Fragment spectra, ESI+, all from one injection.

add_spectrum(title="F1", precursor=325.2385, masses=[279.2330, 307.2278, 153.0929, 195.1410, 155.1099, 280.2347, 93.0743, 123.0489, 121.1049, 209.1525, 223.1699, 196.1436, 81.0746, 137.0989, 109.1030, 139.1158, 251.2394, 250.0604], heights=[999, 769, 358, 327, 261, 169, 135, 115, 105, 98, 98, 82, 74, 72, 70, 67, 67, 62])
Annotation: Ion formula probably C19H33O4+. Confidence 0.74. Observed at 378 s.

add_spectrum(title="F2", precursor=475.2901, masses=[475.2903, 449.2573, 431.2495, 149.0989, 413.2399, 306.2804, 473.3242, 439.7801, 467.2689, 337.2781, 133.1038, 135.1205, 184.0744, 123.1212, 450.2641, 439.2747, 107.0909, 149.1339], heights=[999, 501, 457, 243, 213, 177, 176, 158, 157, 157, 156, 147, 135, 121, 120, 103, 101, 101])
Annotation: Unassigned. Observed at 382 s.

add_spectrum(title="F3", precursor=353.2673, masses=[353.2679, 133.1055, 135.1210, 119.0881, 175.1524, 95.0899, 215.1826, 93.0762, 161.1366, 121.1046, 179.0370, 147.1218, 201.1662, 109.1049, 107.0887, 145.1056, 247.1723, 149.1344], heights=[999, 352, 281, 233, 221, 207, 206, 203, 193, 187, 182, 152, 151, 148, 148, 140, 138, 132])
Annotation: Not annotated. Observed at 383 s.

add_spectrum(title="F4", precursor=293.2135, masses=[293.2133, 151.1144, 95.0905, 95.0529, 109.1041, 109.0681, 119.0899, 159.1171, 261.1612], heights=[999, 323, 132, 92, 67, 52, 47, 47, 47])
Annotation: Ion formula probably C18H29O3+. This scan alone may not settle the call. Observed at 385 s.

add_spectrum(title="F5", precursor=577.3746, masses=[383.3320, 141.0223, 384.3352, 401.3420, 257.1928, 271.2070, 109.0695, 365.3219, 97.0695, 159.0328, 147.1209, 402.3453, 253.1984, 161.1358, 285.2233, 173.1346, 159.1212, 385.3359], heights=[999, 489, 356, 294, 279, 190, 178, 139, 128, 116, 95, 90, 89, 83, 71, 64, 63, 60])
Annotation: Ion C33H53O8+, likely [M+H]+ of C33H52O8; structure open. Likely class: Steroids and steroid derivatives. Confidence 0.87. Observed at 393 s.

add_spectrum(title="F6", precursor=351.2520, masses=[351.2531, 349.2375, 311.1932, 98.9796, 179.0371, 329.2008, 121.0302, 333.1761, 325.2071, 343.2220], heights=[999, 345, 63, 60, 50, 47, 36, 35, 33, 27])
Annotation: Ion formula C19H36NaO4+; adduct and structure open. This ion alone may not settle the call. Observed at 394 s.

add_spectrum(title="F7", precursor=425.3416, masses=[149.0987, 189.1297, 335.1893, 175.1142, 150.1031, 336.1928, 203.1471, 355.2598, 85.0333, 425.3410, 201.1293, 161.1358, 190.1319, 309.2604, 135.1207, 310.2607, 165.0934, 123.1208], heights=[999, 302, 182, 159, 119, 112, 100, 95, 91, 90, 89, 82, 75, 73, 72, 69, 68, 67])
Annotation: Ion formula probably C29H45O2+. Some main peaks are unassigned, so the spectrum may be mixed. Observed at 403 s.

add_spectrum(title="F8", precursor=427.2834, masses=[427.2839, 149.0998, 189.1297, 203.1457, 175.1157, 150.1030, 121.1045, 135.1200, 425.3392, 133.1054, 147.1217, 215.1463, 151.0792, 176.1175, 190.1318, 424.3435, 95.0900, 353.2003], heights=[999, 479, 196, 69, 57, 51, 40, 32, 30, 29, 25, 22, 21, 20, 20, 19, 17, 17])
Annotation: Ion formula probably C25H40NaO4+. This ion alone may not settle the call. Observed at 405 s.

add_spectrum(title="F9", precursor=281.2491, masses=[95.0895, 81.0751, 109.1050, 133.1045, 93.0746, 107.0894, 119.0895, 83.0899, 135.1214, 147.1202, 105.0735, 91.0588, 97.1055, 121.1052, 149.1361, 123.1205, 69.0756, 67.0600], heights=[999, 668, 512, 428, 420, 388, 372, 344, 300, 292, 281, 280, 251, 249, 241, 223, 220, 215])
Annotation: Ion formula C18H33O2+; adduct and structure open. Some main peaks are unassigned, so the spectrum may be mixed. Observed at 407 s.

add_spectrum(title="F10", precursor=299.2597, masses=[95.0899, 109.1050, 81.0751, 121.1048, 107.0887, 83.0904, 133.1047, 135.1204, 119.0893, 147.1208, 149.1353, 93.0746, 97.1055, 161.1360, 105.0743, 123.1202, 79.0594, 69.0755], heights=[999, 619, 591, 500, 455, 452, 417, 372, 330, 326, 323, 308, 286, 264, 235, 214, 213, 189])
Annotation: Ion formula C18H35O3+; adduct and structure open. This scan alone may not settle the call. Some main peaks are unassigned, so the spectrum may be mixed. Observed at 408 s.

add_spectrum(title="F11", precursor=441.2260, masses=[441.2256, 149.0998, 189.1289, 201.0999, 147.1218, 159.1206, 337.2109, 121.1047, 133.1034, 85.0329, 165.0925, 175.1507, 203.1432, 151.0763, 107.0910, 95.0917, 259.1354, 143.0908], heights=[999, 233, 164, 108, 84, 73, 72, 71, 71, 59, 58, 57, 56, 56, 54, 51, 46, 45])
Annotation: Ion formula probably C24H34NaO6+. Observed at 419 s.

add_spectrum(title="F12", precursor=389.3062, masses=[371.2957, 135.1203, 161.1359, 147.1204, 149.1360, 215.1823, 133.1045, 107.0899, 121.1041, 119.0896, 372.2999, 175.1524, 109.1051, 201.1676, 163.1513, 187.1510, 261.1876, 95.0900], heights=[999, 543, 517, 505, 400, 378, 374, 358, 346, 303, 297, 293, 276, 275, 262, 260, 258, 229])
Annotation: Ion formula C25H41O3+; adduct and structure open. This scan alone may not settle the call. Some main peaks are unassigned, so the spectrum may be mixed. Observed at 422 s.

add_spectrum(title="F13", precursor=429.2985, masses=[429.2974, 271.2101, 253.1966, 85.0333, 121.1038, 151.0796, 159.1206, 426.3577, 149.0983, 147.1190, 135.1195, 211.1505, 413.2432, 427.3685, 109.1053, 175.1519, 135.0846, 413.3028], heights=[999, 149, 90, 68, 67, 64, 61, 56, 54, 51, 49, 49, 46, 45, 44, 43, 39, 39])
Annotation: Unassigned. Observed at 423 s.

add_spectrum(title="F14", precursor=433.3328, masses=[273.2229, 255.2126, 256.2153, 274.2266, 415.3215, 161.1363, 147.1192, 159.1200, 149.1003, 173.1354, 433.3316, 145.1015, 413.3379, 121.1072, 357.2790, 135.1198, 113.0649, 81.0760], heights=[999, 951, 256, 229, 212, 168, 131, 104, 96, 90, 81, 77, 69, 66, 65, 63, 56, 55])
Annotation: Ion formula probably C27H45O4+. This scan alone may not settle the call. Confidence 0.89. Observed at 431 s.
Chance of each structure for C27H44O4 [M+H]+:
CC1COC(C2(O)OC3CC4C5CCC6CC(O)CCC6(C)C5CCC4(C)C3C2C)C1 17%
CC1COC2(OC3CC4C5CCC6CC(O)CCC6(C)C5CCC4(C)C3C2C)C(O)C1 4%
Barbourgenin, CC1C2C(CC3C4CCC5CC(O)CCC5(C)C4CCC32C)OC12CCC(CO)CO2 4%
something else 75%

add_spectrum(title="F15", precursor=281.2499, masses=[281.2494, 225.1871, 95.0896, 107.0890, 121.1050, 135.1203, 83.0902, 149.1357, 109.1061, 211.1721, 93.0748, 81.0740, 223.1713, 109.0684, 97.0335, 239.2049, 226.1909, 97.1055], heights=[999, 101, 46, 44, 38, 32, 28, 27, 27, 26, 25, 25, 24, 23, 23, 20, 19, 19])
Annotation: Neutral losses: C3H6 to 239.2049. Ion formula probably C18H33O2+. Observed at 434 s.

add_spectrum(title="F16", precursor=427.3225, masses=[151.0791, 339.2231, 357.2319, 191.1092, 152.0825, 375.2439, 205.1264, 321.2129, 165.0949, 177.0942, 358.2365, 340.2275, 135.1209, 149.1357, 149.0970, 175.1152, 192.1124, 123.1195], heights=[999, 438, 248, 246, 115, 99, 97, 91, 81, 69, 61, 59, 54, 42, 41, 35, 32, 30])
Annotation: Ion C28H43O3+, likely [M+H]+ of C28H42O3; structure open. Some main peaks are unassigned, so the spectrum may be mixed. Observed at 436 s.

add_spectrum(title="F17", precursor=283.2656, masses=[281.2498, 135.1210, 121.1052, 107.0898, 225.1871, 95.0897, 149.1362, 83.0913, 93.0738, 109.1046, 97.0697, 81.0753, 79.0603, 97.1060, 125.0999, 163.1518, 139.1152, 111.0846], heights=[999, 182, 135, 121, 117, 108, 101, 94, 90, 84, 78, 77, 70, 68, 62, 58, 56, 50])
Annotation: Ion formula probably C18H35O2+. Observed at 437 s.

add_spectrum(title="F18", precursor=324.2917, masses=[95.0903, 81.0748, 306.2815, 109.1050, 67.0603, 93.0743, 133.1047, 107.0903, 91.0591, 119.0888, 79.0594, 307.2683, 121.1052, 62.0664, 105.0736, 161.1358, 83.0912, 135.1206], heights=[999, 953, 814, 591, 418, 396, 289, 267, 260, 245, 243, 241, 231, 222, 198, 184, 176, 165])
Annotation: Neutral losses: NH3 to 307.2683. Ion formula C20H38NO2+; adduct and structure open. This scan alone may not settle the call. Some main peaks are unassigned, so the spectrum may be mixed. Observed at 438 s.

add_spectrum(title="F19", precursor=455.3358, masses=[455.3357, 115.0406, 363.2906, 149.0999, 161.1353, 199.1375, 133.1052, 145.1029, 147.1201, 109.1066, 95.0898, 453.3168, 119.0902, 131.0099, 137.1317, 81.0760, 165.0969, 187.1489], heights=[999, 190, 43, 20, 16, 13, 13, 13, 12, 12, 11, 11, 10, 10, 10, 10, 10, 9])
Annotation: Ion C24H48NaO6+, likely [M+Na]+ of C24H48O6; structure open. Likely class: Fatty Acyls. This scan alone may not settle the call. Confidence 0.93. Observed at 440 s.

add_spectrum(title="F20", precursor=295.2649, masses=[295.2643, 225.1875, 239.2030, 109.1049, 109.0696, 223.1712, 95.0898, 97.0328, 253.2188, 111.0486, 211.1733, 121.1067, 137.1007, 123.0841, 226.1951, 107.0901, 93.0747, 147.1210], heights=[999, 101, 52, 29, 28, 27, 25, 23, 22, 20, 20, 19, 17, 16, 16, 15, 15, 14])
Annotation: Neutral losses: C3H6 to 253.2188, C4H8 to 239.2030. Ion formula probably C19H35O2+. Observed at 445 s.

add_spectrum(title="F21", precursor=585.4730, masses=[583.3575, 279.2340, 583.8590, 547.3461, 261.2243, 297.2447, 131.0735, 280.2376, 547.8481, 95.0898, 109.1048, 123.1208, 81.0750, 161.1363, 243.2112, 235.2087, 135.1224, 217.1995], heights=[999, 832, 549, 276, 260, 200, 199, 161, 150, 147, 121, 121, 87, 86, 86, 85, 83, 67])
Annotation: Ion formula probably C34H65O7+. This scan alone may not settle the call. Some main peaks are unassigned, so the spectrum may be mixed. Observed at 449 s.

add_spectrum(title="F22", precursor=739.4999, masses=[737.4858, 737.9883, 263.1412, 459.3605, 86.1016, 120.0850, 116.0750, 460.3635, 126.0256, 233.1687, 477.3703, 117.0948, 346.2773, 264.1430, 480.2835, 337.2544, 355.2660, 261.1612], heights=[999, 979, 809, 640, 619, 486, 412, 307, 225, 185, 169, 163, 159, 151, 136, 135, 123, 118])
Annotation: Ion formula probably C42H67N4O7+. This scan alone may not settle the call. Observed at 473 s.

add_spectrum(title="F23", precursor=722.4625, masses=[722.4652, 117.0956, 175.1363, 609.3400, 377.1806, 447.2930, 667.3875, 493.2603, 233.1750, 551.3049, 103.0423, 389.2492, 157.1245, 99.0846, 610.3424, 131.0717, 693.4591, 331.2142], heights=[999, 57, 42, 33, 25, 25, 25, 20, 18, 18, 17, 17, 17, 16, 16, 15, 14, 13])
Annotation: Not annotated. Observed at 475 s.

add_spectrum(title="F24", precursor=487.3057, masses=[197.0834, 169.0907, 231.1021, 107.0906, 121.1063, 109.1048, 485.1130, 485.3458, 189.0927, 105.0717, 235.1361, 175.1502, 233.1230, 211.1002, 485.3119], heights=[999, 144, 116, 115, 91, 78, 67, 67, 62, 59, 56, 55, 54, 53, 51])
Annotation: Ion formula C29H43O6+; adduct and structure open. This scan alone may not settle the call. Confidence 0.96. Observed at 479 s.

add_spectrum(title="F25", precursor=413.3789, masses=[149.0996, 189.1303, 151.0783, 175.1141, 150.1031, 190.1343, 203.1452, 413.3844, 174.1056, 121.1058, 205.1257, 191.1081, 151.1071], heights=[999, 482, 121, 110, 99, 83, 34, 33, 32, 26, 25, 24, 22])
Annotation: Ion formula probably C29H49O+. This scan alone may not settle the call. Some main peaks are unassigned, so the spectrum may be mixed. Observed at 482 s.

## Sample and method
Sample origin: Mus musculus
Acquired on: impact
This injection: latitude and longitude as deposited: 32.84 N, 117.26 W; time: day 90 post-infection; infection phase: post; treatment: Trypanosoma cruzi infection (CL+Luc); material: feces; method: LC-MS C18 positive ESI, maXis Impact; extract: 50% methanol; health: Chagas disease (infected)
